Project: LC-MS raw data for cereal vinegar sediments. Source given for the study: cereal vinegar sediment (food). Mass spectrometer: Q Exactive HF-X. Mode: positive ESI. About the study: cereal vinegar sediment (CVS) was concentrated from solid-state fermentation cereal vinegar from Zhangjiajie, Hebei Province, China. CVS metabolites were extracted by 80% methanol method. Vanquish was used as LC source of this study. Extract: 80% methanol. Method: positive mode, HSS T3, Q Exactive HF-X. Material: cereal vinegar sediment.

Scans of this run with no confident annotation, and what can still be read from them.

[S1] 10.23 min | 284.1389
[72.082, 94] = C4H10N+; [81.034, 436] = C5H5O+; [86.097, 248] = C5H12N+ (loss of C11H6N2O2); [88.076, 152] = C4H10NO+ (loss of C12H8N2O); [137.060, 383] = C8H9O2+ (loss of C8H9N3); [144.081, 312] = C10H10N+ (loss of C6H8N2O2); [144.102, 295]; [155.118, 100]; [156.081, 739] = C11H10N+ (loss of C5H8N2O2); [157.088, 134]; [158.097, 333] = C11H12N+ (loss of C5H6N2O2); [161.060, 89] = C10H9O2+ (loss of C6H9N3); [188.071, 844] = C11H10NO2+ (loss of C5H8N2); [192.139, 158]; [196.076, 999] = C13H10NO+ (loss of C3H8N2O); [220.134, 503]; [238.087, 111] = C15H12NO2+ (loss of CH6N2); [238.145, 929]; [253.086, 169]; [256.097, 185]; [266.081, 486]; [266.141, 417]
Annotation: C16H18N3O2+; most likely C16H17N3O2 as [M+H]+. No structure assigned. (p = 0.71).
Possible structures for C16H17N3O2 [M+H]+ (probability): CC1c2[nH]c3ccccc3c2CC2C(=O)N(C)CC(=O)N21 0.16; other 0.84

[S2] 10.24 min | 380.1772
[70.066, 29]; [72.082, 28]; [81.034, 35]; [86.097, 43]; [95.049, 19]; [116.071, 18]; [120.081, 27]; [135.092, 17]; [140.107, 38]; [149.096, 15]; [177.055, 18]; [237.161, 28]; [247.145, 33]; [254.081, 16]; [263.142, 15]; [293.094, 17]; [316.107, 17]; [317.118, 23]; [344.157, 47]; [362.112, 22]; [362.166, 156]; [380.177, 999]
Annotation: Precursor loses 2 H2O to 344.157. Fragments with one fitting formula: 140.107 C8H14NO+, 135.092 C8H11N2+, 116.071 C5H10NO2+, 86.097 C5H12N+, 81.034 C5H5O+, 72.082 C4H10N+, 70.066 C4H8N+. Often a marker: 86.097 (leucine or isoleucine immonium), 70.066 (proline immonium); isomers are possible. No confident formula. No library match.

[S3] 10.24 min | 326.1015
[69.071, 47] = C5H9+; [81.071, 46] = C6H9+; [86.097, 166]; [95.050, 41] = C6H7O+; [95.086, 43]; [109.102, 38]; [121.029, 61] = C7H5O2+; [127.076, 82]; [132.102, 128]; [135.117, 27]; [162.103, 28]; [170.061, 66] = C11H8NO+ (loss of C7H8O4); [183.081, 30]; [196.117, 31]; [228.126, 74]; [252.103, 111] = C16H14NO2+ (loss of C2H2O3); [258.114, 39]; [280.098, 999] = C17H14NO3+ (loss of CH2O2); [281.100, 53]; [298.112, 28]; [308.092, 64]; [326.102, 282] = precursor
Annotation: C18H16NO5+; most likely C18H15NO5 as [M+H]+. No structure assigned. (p = 0.81)

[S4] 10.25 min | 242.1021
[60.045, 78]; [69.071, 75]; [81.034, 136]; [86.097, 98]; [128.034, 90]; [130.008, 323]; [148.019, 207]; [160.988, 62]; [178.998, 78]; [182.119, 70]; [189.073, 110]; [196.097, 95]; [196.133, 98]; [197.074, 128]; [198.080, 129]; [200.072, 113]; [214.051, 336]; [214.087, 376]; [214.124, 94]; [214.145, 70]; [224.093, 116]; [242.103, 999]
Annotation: Precursor loses H2O to 224.093, CH2O2 to 196.097. Fragments with one fitting formula: 128.034 C5H6NO3+, 86.097 C5H12N+, 81.034 C5H5O+, 69.071 C5H9+, 60.045 C2H6NO+. Often a marker: 86.097 (leucine or isoleucine immonium); isomers are possible. No confident formula. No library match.

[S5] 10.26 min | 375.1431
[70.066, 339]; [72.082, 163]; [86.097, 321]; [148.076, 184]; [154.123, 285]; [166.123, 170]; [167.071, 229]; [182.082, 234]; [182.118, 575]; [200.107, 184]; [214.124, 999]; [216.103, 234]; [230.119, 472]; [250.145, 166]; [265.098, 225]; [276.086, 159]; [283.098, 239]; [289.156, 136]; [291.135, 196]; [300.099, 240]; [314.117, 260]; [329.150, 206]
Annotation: Fragments with one fitting formula: 167.071 C9H11O3+, 86.097 C5H12N+, 72.082 C4H10N+, 70.066 C4H8N+. Often a marker: 86.097 (leucine or isoleucine immonium), 70.066 (proline immonium); isomers are possible. No confident formula. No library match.

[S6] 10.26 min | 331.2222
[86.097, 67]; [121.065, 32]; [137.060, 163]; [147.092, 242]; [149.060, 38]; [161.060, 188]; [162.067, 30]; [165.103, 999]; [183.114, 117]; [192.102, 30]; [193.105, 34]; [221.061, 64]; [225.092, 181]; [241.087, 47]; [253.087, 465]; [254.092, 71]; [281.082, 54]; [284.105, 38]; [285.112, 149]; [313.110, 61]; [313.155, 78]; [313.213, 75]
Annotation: Fragments with one fitting formula: 147.092 C9H11N2+, 86.097 C5H12N+. No confident formula. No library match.

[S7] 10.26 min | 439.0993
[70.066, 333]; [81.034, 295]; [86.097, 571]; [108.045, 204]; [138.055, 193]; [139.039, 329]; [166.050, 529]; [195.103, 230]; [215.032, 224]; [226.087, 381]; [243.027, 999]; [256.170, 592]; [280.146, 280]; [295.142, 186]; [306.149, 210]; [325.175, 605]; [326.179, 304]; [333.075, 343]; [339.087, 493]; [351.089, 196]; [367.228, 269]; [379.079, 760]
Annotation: Precursor loses C2H4O2 to 379.079. Fragments with one fitting formula: 166.050 C8H8NO3+, 108.045 C6H6NO+, 86.097 C5H12N+, 81.034 C5H5O+, 70.066 C4H8N+. Often a marker: 86.097 (leucine or isoleucine immonium), 70.066 (proline immonium); isomers are possible. No confident formula. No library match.

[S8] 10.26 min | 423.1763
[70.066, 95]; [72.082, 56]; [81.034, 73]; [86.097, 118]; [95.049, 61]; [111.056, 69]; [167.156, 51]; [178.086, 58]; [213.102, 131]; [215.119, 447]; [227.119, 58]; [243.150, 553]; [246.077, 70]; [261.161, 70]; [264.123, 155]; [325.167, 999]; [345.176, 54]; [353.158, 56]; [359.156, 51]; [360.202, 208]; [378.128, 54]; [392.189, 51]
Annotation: Fragments with one fitting formula: 111.056 C5H7N2O+, 95.049 C6H7O+, 86.097 C5H12N+, 81.034 C5H5O+, 72.082 C4H10N+, 70.066 C4H8N+. No confident formula. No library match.

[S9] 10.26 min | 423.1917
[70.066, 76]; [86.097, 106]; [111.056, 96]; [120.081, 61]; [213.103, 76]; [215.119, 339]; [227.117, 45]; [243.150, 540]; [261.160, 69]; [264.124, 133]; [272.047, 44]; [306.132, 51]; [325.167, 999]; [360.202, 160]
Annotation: Fragments with one fitting formula: 120.081 C8H10N+, 111.056 C5H7N2O+, 86.097 C5H12N+, 70.066 C4H8N+. No confident formula. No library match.

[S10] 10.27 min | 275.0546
[105.070, 21]; [111.056, 50]; [119.086, 23]; [121.029, 33]; [125.024, 32]; [133.102, 29]; [147.117, 26]; [149.097, 28]; [151.039, 999] = C8H7O3+ (loss of C6H4O3); [177.092, 22]; [216.044, 28]; [257.045, 24]; [275.056, 384] = precursor
Annotation: Ion formula probably C14H11O6+. (p = 0.82)

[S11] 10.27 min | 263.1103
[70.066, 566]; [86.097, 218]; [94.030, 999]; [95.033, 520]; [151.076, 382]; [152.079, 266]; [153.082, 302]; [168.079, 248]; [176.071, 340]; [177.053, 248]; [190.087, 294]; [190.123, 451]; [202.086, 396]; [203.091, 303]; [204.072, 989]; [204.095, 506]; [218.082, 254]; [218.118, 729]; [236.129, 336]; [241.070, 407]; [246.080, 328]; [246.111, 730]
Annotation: Precursor loses C2H4O2 to 203.091. Fragments with one fitting formula: 94.030 C5H4NO+, 86.097 C5H12N+, 70.066 C4H8N+. Often a marker: 86.097 (leucine or isoleucine immonium), 70.066 (proline immonium); isomers are possible. No confident formula. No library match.

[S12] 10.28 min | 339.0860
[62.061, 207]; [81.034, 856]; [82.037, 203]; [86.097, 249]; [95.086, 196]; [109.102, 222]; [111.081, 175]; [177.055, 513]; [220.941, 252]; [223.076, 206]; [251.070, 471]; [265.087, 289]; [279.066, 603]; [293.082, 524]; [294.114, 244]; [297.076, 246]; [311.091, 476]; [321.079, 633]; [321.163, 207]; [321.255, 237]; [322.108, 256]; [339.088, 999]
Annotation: Precursor loses C2H2O to 297.076, CH2O2 to 293.082, C2H4O2 to 279.066, C2H2O3 to 265.087. Fragments with one fitting formula: 111.081 C7H11O+, 109.102 C8H13+, 95.086 C7H11+, 86.097 C5H12N+, 81.034 C5H5O+, 62.061 C2H8NO+. Often a marker: 86.097 (leucine or isoleucine immonium); isomers are possible. No confident formula. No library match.

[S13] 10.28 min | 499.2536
[70.066, 484] = C4H8N+; [81.034, 83] = C5H5O+; [84.046, 72] = C4H6NO+; [86.097, 122] = C5H12N+; [120.081, 392] = C8H10N+; [144.102, 999] = C7H14NO2+; [181.098, 82] = C9H13N2O2+; [186.129, 70] = C13H16N+; [194.119, 74] = C11H16NO2+; [241.155, 118] = C12H21N2O3+; [272.095, 57]; [276.263, 60]; [291.172, 207] = C16H23N2O3+; [306.151, 75]; [367.175, 73]; [481.175, 54]
Annotation: C26H35N4O6+; most likely C26H34N4O6 as [M+H]+. No structure assigned. (p = 0.78).
Possible structures for C26H34N4O6 [M+H]+ (probability): CCOC(=O)C1CCCN1C(=O)C(Cc1ccccc1)NC(=O)C1CCCN1C(=O)C1CCC(=O)N1 (in silico) 0.13; other 0.87

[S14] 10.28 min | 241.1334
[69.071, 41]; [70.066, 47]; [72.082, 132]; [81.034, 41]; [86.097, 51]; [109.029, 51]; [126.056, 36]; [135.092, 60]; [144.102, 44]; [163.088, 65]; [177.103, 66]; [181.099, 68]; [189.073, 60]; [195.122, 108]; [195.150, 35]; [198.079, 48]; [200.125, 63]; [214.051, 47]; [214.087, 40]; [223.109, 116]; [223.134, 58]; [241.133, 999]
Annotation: Precursor loses C6H6 to 163.088. Fragments with one fitting formula: 135.092 C8H11N2+, 86.097 C5H12N+, 81.034 C5H5O+, 72.082 C4H10N+, 70.066 C4H8N+, 69.071 C5H9+. Often a marker: 86.097 (leucine or isoleucine immonium), 70.066 (proline immonium); isomers are possible. No confident formula. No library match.

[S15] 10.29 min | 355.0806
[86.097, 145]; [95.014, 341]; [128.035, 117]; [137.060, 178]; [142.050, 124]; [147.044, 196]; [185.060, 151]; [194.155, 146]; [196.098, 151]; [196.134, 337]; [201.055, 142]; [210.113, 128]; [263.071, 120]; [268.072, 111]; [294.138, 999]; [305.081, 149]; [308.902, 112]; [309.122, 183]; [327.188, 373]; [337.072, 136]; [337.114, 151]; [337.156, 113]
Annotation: Precursor loses H2O to 337.072. Fragments with one fitting formula: 142.050 C6H8NO3+, 128.035 C5H6NO3+, 95.014 C5H3O2+, 86.097 C5H12N+. No confident formula. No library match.

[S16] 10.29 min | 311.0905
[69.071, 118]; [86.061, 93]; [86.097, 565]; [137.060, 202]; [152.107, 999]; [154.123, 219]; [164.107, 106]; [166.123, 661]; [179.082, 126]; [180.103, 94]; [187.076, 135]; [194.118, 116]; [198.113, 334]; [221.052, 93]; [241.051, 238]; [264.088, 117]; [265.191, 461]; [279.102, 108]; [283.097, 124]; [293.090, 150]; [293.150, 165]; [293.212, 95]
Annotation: Precursor loses CO to 283.097. Fragments with one fitting formula: 166.123 C10H16NO+, 164.107 C10H14NO+, 154.123 C9H16NO+, 152.107 C9H14NO+, 137.060 C8H9O2+, 86.097 C5H12N+, 86.061 C4H8NO+, 69.071 C5H9+. Often a marker: 86.097 (leucine or isoleucine immonium); isomers are possible. Formula candidates: C13H16ClN4O3+ (score 0.33, explains 74%); C10H19N2O7S+ (score 0.23, explains 51%). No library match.

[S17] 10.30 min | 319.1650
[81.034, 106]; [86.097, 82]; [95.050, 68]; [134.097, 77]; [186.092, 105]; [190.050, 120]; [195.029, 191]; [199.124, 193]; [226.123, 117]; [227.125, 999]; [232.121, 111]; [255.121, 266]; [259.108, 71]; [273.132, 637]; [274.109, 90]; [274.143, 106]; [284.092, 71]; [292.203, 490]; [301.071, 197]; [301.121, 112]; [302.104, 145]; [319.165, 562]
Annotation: Ion formula probably C17H23N2O4+. This scan alone may not settle the call. Much of the strong signal is not assigned to this ion.

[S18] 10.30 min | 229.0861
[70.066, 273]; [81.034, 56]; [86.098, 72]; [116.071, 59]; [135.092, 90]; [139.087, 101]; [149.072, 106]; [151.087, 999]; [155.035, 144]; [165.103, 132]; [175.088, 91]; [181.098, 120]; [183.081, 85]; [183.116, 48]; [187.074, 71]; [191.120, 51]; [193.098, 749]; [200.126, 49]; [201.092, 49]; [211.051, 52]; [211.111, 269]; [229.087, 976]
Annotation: Fragments with one fitting formula: 165.103 C9H13N2O+, 151.087 C8H11N2O+, 139.087 C7H11N2O+, 135.092 C8H11N2+, 81.034 C5H5O+, 70.066 C4H8N+. Often a marker: 70.066 (proline immonium); isomers are possible. No confident formula. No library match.

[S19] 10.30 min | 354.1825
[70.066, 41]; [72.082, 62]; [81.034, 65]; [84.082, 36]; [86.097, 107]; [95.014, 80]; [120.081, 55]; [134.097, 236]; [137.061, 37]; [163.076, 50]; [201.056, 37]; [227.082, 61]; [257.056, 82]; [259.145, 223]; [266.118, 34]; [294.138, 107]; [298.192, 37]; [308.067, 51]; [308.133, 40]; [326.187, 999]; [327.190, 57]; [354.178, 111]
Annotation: Fragments with one fitting formula: 134.097 C9H12N+, 120.081 C8H10N+, 95.014 C5H3O2+, 86.097 C5H12N+, 81.034 C5H5O+, 72.082 C4H10N+. No confident formula. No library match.

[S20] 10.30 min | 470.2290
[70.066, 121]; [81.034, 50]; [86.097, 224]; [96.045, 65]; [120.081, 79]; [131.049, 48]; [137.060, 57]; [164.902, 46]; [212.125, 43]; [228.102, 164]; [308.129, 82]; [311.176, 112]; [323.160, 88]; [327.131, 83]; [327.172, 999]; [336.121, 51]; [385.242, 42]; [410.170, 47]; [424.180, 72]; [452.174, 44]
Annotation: Fragments with one fitting formula: 120.081 C8H10N+, 96.045 C5H6NO+, 70.066 C4H8N+. No confident formula. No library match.

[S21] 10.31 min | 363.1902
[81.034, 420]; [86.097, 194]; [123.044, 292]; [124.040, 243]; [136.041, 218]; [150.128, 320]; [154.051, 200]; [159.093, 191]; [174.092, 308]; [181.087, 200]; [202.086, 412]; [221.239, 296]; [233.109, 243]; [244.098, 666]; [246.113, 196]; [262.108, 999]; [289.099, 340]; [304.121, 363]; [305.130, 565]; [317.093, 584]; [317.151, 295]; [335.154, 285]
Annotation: Precursor loses C2H6O to 317.151. Fragments with one fitting formula: 154.051 C7H8NO3+, 150.128 C10H16N+, 124.040 C6H6NO2+, 123.044 C7H7O2+, 86.097 C5H12N+, 81.034 C5H5O+. Often a marker: 86.097 (leucine or isoleucine immonium); isomers are possible. No confident formula. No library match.

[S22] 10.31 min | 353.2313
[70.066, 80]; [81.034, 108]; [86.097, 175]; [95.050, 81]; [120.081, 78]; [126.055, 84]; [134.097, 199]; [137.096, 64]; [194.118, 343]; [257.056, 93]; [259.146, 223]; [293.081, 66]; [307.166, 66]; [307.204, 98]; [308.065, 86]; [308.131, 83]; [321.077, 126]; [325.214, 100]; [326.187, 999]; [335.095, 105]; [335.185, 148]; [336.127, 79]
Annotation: Fragments with one fitting formula: 137.096 C9H13O+, 134.097 C9H12N+, 126.055 C6H8NO2+, 120.081 C8H10N+, 95.050 C6H7O+, 86.097 C5H12N+, 81.034 C5H5O+, 70.066 C4H8N+. Often a marker: 86.097 (leucine or isoleucine immonium); isomers are possible. No confident formula. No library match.
